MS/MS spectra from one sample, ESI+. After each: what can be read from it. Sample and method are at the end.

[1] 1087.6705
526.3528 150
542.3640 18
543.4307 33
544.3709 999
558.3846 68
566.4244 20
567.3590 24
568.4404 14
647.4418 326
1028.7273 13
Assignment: The ion is C56H101N2O14P2+. Another ion of the same compound would help confirm this. Some main peaks are unassigned, so the spectrum may be mixed. Retention 6.9 min.

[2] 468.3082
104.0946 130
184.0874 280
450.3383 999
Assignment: The ion is C22H47NO7P+. A better scan would help confirm this. Some main peaks are unassigned, so the spectrum may be mixed. Retention 6.3 min.

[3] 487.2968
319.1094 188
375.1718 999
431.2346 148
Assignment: Tentatively CC(C)(C)c1cc2c(c(C(C)(C)C)c1)OP(=O)(O)Oc1c(cc(C(C)(C)C)cc1C(C)(C)C)C2 (C29H43O4P, [M+H]+). Class: Organic phosphoric acids and derivatives. Confidence 0.53. Retention 6.1 min.
Peak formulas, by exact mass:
  m/z 431.2346 C25H36O4P+ (loss of C4H8)
  m/z 375.1718 C21H28O4P+
  m/z 319.1094 C17H20O4P+
Chance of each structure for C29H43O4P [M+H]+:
  CC(C)(C)c1cc2c(c(C(C)(C)C)c1)OP(=O)(O)Oc1c(cc(C(C)(C)C)cc1C(C)(C)C)C2, p=0.53
  CC(C)(C)c1ccc2c(C(C)(C)C)c1Cc1c(C(C)(C)C)ccc(c1C(C)(C)C)OP(=O)(O)O2, p=0.04
  COP1(=O)Oc2c(cc(C(C)(C)C)cc2C(C)(C)C)-c2cc(C(C)(C)C)cc(C(C)(C)C)c2O1, p=0.04
  CC(C)(C)c1cc2c(c(C(C)(C)C)c1)Cc1c(cc(C(C)(C)C)cc1C(C)(C)C)OP(=O)(O)O2, p=0.04
  something else, p=0.35

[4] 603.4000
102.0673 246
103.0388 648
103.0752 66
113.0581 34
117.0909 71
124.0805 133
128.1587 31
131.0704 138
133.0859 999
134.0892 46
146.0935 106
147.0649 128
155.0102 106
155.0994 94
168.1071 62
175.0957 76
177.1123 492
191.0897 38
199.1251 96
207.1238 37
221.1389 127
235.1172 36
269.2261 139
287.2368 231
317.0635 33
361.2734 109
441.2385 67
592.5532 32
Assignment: Fragments with one fitting formula: 133.0859 C6H13O3+, 131.0704 C6H11O3+, 117.0909 C6H13O2+, 103.0752 C5H11O2+, 103.0388 C4H7O3+. Retention 5.3 min.

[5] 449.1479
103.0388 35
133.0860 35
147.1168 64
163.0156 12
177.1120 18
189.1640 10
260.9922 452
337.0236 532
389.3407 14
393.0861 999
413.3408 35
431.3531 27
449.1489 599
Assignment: Formula candidates: C20H25N4O6S+ (85% of fragment height); C19H31O8P2+ (88% of fragment height); C24H27NaO5P+ (88% of fragment height). Losses from the precursor: C4H8 to 393.0861. Fragments with one fitting formula: 147.1168 C11H15+. Retention 5.1 min.

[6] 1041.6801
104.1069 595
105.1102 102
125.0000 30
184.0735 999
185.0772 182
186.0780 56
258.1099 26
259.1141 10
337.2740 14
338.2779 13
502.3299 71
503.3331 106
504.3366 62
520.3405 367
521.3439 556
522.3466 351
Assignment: Ion formula probably C52H101N2O14P2+. What was isolated is the M+2 isotope of that ion. Confidence 0.69. Retention 6.9 min.

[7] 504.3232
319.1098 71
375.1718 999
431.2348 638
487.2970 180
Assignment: Ion formula probably C29H47NO4P+. Confidence 0.59. Retention 6.1 min.
Peak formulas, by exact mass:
  m/z 487.2970 C29H44O4P+ (loss of NH3)
  m/z 431.2348 C25H36O4P+ (loss of C4H11N)
  m/z 375.1718 C21H28O4P+
  m/z 319.1098 C17H20O4P+
Chance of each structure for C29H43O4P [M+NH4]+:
  CC(C)(C)c1cc2c(c(C(C)(C)C)c1)OP(=O)(O)Oc1c(cc(C(C)(C)C)cc1C(C)(C)C)C2, p=0.47
  something else, p=0.53

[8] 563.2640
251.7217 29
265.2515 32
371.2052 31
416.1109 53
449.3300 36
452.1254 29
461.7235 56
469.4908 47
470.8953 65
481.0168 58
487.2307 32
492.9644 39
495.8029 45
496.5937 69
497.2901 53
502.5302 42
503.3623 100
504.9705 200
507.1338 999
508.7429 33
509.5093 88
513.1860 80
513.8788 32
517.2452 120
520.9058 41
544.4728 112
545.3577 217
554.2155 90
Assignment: Ion formula probably C34H35N4O4+. A better scan would help confirm this. Some main peaks are unassigned, so the spectrum may be mixed. Retention 5.1 min.

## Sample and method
Sample origin: Homo sapiens
Mass spectrometer: LTQ Velos ETD
Sample: material: blood plasma; clinical group: undiagnosed disease network participant (proband or relative); method: LC-MS/MS lipidomics, positive mode
Project: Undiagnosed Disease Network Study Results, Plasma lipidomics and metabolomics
